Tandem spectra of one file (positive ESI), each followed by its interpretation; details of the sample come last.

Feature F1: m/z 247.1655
strong (>30%): 124.086 [C6H10N3+] 100.972
medium (5-30%): 186.127 171.088 151.945 149.092 148.086 [C8H10N3+] 98.059 95.084 [C7H11+] 71.995
-> Ion formula probably C12H19N6+. A better scan would help confirm this. tR 8.6 min.

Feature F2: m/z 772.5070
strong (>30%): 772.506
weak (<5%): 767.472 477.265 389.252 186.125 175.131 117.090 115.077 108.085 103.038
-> By mass alone: 103.038 C4H7O3+. No confident formula. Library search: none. tR 8.7 min.

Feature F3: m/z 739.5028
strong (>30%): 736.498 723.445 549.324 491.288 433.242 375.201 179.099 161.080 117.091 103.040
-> By mass alone: 117.091 C6H13O2+. No confident formula. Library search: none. tR 8.7 min.

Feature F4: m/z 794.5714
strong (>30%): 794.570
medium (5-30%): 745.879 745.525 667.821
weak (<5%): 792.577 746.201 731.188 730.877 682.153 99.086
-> No confident formula. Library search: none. tR 10.8 min.

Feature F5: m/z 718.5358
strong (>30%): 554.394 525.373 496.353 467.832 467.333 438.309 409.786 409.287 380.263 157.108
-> Ion formula probably C39H77NO8P+. A better scan would help confirm this. tR 11.5 min.

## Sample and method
Organism: Mus musculus
MS platform: maXis
Sample metadata: time: day after treatment: d16; method: C18 reverse phase, positive ESI LC-MS/MS; treatment stage: Post-treatment; treatment: 3SL in drinking water; material: feces
Repository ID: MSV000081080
